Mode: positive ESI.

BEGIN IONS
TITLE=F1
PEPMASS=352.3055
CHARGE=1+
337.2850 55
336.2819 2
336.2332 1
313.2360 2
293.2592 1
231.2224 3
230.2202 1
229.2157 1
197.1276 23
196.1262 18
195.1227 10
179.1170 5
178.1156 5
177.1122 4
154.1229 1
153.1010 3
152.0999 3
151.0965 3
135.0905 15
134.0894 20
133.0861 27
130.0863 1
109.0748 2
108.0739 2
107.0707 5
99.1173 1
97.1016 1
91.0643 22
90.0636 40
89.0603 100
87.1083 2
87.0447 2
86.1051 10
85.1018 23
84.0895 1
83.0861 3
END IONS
The ion is C18H42NO5+. A better scan would help confirm this. It comes off at 618 s.

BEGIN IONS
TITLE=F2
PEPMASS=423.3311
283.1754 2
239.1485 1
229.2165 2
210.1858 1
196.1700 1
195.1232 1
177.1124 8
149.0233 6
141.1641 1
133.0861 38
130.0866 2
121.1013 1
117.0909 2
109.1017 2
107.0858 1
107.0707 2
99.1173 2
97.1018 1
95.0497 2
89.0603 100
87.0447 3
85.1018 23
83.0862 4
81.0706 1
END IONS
[M+H]+ of C22H46O7; a weak lead is CCCCCCCCCCOCCOCCOCCOCCOCCOCCO or something close to it. Class: Organooxygen compounds. It comes off at 619 s.
Structure candidates for C22H46O7 [M+H]+, most likely first: CCCCCCCCCCOCCOCCOCCOCCOCCOCCO, p=62%; CCCCCC(CCC)COCCOCCOCCOCCOCCOCCO, p=5%; none of these, p=33%
Fragment ions: 83.0862 = C6H11+; 85.1018 = C6H13+; 89.0603 = C4H9O2+; 133.0861 = C6H13O3+; 177.1124 = C8H17O4+

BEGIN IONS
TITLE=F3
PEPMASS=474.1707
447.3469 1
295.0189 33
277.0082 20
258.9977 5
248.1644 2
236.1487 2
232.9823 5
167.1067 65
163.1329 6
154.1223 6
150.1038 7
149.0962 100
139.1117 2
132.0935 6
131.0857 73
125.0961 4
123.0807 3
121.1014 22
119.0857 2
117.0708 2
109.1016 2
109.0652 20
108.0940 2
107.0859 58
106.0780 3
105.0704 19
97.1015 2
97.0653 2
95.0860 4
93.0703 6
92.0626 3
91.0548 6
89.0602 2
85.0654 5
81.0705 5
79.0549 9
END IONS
Fragments with one fitting formula: 163.1329 C8H19O3+, 149.0962 C10H13O+, 131.0857 C10H11+, 121.1014 C9H13+, 109.0652 C7H9O+, 107.0859 C8H11+, 105.0704 C8H9+, 93.0703 C7H9+, 91.0548 C7H7+, 79.0549 C6H7+. It comes off at 621 s.

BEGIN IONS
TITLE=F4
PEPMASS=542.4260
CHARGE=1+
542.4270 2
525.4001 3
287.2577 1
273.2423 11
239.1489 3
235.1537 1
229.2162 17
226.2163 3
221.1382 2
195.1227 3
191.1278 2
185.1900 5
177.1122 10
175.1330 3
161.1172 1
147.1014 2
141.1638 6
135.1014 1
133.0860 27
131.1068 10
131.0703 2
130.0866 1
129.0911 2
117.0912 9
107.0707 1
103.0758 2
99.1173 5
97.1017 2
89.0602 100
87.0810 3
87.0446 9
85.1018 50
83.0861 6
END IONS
[M+NH4]+ of C27H56O9; a weak lead is CCCCCCCCCCCOCCOCCOCCOCCOCCOCCOCCOCCO or something close to it. Class: Organooxygen compounds. It comes off at 623 s.
Fragment ions: 83.0861 = C6H11+; 85.1018 = C6H13+; 87.0446 = C4H7O2+; 89.0602 = C4H9O2+; 99.1173 = C7H15+; 117.0912 = C6H13O2+; 131.1068 = C7H15O2+; 133.0860 = C6H13O3+; 141.1638 = C10H21+; 177.1122 = C8H17O4+; 185.1900 = C12H25O+; 229.2162 = C14H29O2+; 273.2423 = C16H33O3+; 542.4270 = precursor

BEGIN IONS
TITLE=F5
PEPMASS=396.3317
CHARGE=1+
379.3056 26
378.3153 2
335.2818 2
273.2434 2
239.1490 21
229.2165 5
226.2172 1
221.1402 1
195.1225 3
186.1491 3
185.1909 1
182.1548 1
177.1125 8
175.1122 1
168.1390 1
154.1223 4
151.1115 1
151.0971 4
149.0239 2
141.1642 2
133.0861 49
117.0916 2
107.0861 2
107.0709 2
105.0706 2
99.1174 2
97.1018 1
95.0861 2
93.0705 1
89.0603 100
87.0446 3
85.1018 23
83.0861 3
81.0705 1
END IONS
[M+NH4]+ of C20H42O6; a weak lead is 2-[2-[2-[2-(2-decoxyethoxy)ethoxy]ethoxy]ethoxy]ethanol, CCCCCCCCCCOCCOCCOCCOCCOCCO or something close to it. Class: Organooxygen compounds. It comes off at 625 s.
Structure candidates for C20H42O6 [M+NH4]+, most likely first: 2-[2-[2-[2-(2-decoxyethoxy)ethoxy]ethoxy]ethoxy]ethanol, CCCCCCCCCCOCCOCCOCCOCCOCCO, p=51%; CCCCC(C)CCCCOCCOCCOCCOCCOCCO, p=6%; CCCCCCC(C)CCOCCOCCOCCOCCOCCO, p=5%; CC(C)CCCCCCCOCCOCCOCCOCCOCCO, p=4%; CCCCCC(C)CCCOCCOCCOCCOCCOCCO, p=4%; none of these, p=30%
Fragment ions: 85.1018 = C6H13+; 89.0603 = C4H9O2+; 133.0861 = C6H13O3+; 177.1125 = C8H17O4+; 239.1490 = C10H23O6+; 379.3056 = C20H43O6+

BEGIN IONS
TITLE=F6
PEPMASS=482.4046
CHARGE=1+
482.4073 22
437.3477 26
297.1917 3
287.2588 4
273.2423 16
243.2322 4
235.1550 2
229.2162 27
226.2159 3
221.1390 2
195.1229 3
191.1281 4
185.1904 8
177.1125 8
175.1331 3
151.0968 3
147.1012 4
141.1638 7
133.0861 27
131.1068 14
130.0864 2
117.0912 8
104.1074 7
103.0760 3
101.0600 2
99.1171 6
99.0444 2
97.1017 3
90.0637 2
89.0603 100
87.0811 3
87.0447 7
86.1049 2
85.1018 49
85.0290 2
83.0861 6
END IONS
[M+NH4]+ of C25H52O7; a weak lead is CCCCCCCCCCCCCOCCOCCOCCOCCOCCOCCO or something close to it. Class: Organooxygen compounds. It comes off at 626 s.
Fragment ions: 83.0861 = C6H11+; 85.1018 = C6H13+; 87.0447 = C4H7O2+; 99.1171 = C7H15+; 117.0912 = C6H13O2+; 131.1068 = C7H15O2+; 141.1638 = C10H21+; 185.1904 = C12H25O+; 229.2162 = C14H29O2+; 437.3477 = C23H49O7+; 482.4073 = precursor

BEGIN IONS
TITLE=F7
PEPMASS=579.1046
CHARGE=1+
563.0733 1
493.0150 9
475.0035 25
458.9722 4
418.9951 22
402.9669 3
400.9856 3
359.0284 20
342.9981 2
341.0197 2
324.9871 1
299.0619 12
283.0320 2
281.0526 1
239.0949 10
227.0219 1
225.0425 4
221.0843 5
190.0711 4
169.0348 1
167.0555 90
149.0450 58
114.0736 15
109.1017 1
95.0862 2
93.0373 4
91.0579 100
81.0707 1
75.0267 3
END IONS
Reads as siloxane background ion. It comes off at 628 s.

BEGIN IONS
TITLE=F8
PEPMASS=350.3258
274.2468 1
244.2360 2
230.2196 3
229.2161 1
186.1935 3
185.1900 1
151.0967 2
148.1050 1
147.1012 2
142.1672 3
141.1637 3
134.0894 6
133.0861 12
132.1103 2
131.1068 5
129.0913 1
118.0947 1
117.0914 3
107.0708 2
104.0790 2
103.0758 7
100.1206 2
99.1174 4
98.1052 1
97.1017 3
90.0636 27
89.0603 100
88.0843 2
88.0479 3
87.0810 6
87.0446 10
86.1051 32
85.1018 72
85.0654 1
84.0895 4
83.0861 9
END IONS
Likely formula C19H40O4 ([M+NH4]+, ion C19H44NO4+). It comes off at 628 s.
Fragment ions: 83.0861 = C6H11+; 85.1018 = C6H13+; 87.0446 = C4H7O2+; 87.0810 = C5H11O+; 99.1174 = C7H15+; 103.0758 = C5H11O2+; 131.1068 = C7H15O2+

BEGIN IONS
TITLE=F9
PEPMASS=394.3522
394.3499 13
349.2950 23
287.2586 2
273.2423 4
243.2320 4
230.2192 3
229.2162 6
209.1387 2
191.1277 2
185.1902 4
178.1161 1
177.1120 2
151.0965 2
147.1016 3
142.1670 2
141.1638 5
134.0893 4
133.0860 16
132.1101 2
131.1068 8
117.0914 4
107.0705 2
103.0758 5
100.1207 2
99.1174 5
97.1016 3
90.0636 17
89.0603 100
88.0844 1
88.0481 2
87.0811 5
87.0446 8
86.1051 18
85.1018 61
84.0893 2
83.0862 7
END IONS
Likely formula C21H44O5 ([M+NH4]+, ion C21H48NO5+). Class: Organooxygen compounds. A better scan would help confirm this. It comes off at 629 s.
Structure candidates for C21H44O5 [M+NH4]+, most likely first: 2-[2-[2-(2-tridecoxyethoxy)ethoxy]ethoxy]ethanol, CCCCCCCCCCCCCOCCOCCOCCOCCO, p=10%; 2-[2-[2-(2-tridecan-7-yloxyethoxy)ethoxy]ethoxy]ethanol, CCCCCCC(CCCCCC)OCCOCCOCCOCCO, p=5%; CCCCCCCCCCCC(C)OCCOCCOCCOCCO (in silico), p=4%; none of these, p=81%
Fragment ions: 83.0862 = C6H11+; 85.1018 = C6H13+; 87.0446 = C4H7O2+; 87.0811 = C5H11O+; 99.1174 = C7H15+; 103.0758 = C5H11O2+; 131.1068 = C7H15O2+; 141.1638 = C10H21+; 349.2950 = C19H41O5+; 394.3499 = precursor

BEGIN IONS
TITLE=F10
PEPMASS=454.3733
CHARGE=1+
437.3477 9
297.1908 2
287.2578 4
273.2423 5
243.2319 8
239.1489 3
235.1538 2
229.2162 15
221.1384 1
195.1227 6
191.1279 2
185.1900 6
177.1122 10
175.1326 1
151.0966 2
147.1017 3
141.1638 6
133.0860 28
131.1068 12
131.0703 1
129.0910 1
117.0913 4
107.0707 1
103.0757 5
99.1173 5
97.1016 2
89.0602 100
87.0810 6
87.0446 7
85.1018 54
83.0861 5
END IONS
[M+NH4]+ of C23H48O7; a weak lead is CCCCCCCCCCCOCCOCCOCCOCCOCCOCCO or something close to it. Class: Organooxygen compounds. It comes off at 631 s.
Fragment ions: 83.0861 = C6H11+; 85.1018 = C6H13+; 87.0446 = C4H7O2+; 87.0810 = C5H11O+; 89.0602 = C4H9O2+; 99.1173 = C7H15+; 103.0757 = C5H11O2+; 131.1068 = C7H15O2+; 133.0860 = C6H13O3+; 141.1638 = C10H21+; 177.1122 = C8H17O4+; 185.1900 = C12H25O+; 195.1227 = C8H19O5+; 229.2162 = C14H29O2+; 243.2319 = C15H31O2+; 437.3477 = C23H49O7+

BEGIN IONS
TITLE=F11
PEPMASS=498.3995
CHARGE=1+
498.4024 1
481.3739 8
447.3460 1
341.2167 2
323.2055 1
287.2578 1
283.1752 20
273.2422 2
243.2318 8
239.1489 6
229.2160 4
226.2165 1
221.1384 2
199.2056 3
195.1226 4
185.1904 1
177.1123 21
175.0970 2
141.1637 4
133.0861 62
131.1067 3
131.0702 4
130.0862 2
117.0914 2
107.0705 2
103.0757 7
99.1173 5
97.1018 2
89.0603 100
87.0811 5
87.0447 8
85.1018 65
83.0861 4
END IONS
[M+NH4]+ of C25H52O8; a weak lead is CCCCCCCCCCCOCCOCCOCCOCCOCCOCCOCCO or something close to it. Class: Organooxygen compounds. It comes off at 634 s.
Fragment ions: 85.1018 = C6H13+; 87.0447 = C4H7O2+; 87.0811 = C5H11O+; 89.0603 = C4H9O2+; 99.1173 = C7H15+; 103.0757 = C5H11O2+; 133.0861 = C6H13O3+; 141.1637 = C10H21+; 177.1123 = C8H17O4+; 229.2160 = C14H29O2+; 239.1489 = C10H23O6+; 243.2318 = C15H31O2+; 283.1752 = C12H27O7+; 481.3739 = C25H53O8+; 498.4024 = precursor

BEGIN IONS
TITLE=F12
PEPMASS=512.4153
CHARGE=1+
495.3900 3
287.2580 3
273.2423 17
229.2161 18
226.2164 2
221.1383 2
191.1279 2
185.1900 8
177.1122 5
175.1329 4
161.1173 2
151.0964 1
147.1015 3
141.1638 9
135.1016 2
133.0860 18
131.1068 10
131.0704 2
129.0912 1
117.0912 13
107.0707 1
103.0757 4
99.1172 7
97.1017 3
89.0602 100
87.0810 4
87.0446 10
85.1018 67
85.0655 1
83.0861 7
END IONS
[M+NH4]+ of C26H54O8; a weak lead is Dodecylheptaglycol, CCCCCCCCCCCCOCCOCCOCCOCCOCCOCCOCCO or something close to it. Class: Organooxygen compounds. It comes off at 635 s.
Fragment ions: 83.0861 = C6H11+; 85.1018 = C6H13+; 87.0446 = C4H7O2+; 89.0602 = C4H9O2+; 99.1172 = C7H15+; 117.0912 = C6H13O2+; 131.1068 = C7H15O2+; 133.0860 = C6H13O3+; 141.1638 = C10H21+; 177.1122 = C8H17O4+; 185.1900 = C12H25O+; 229.2161 = C14H29O2+; 273.2423 = C16H33O3+

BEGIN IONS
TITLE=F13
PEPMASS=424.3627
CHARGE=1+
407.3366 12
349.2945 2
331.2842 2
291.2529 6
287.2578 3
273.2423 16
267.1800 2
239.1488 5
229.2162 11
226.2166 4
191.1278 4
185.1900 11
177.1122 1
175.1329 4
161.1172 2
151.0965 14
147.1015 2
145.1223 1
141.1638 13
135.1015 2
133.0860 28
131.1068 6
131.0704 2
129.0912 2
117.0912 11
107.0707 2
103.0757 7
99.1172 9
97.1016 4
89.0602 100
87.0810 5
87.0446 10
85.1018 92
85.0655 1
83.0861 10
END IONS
Likely Laureth-5, CCCCCCCCCCCCOCCOCCOCCOCCOCCO or a close isomer (C22H46O6, [M+NH4]+). Class: Organooxygen compounds. It comes off at 637 s.
Fragment ions: 83.0861 = C6H11+; 85.1018 = C6H13+; 87.0446 = C4H7O2+; 87.0810 = C5H11O+; 97.1016 = C7H13+; 99.1172 = C7H15+; 103.0757 = C5H11O2+; 117.0912 = C6H13O2+; 131.1068 = C7H15O2+; 141.1638 = C10H21+; 151.0965 = C6H15O4+; 185.1900 = C12H25O+; 191.1278 = C9H19O4+; 229.2162 = C14H29O2+; 239.1488 = C10H23O6+; 291.2529 = C16H35O4+; 407.3366 = C22H47O6+

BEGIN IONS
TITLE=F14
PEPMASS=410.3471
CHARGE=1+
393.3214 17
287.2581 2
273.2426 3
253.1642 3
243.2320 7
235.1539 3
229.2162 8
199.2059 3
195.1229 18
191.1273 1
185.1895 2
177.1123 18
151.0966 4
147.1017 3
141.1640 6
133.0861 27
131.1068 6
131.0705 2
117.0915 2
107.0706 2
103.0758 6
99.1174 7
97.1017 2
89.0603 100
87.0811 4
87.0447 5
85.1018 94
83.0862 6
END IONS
[M+NH4]+ of C21H44O6; a weak lead is 2-[2-[2-[2-(2-undecoxyethoxy)ethoxy]ethoxy]ethoxy]ethanol, CCCCCCCCCCCOCCOCCOCCOCCOCCO or something close to it. Class: Organooxygen compounds. It comes off at 638 s.
Fragment ions: 83.0862 = C6H11+; 85.1018 = C6H13+; 87.0447 = C4H7O2+; 99.1174 = C7H15+; 103.0758 = C5H11O2+; 131.1068 = C7H15O2+; 141.1640 = C10H21+; 195.1229 = C8H19O5+; 393.3214 = C21H45O6+

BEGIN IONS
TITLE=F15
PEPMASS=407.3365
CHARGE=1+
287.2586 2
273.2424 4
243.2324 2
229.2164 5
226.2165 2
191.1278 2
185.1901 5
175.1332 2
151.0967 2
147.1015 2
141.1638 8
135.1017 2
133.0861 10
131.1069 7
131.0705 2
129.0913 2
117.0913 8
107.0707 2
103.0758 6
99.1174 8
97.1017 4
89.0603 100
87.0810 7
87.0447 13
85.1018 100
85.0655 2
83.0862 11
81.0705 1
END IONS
[M+H]+ of C22H46O6; a weak lead is Laureth-5, CCCCCCCCCCCCOCCOCCOCCOCCOCCO or something close to it. Class: Organooxygen compounds. It comes off at 639 s.
Fragment ions: 83.0862 = C6H11+; 85.1018 = C6H13+; 87.0447 = C4H7O2+; 87.0810 = C5H11O+; 99.1174 = C7H15+; 103.0758 = C5H11O2+; 117.0913 = C6H13O2+; 131.1069 = C7H15O2+; 141.1638 = C10H21+; 185.1901 = C12H25O+; 229.2164 = C14H29O2+

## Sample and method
Source given for the study: environmental samples
Mass spectrometer: Q Exactive
Preparation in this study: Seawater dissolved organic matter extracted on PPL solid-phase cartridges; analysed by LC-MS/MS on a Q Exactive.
Run details: setting: coastal survey (SMART); material: seawater dissolved organic matter (PPL extract); extract: PPL solid phase extraction
Data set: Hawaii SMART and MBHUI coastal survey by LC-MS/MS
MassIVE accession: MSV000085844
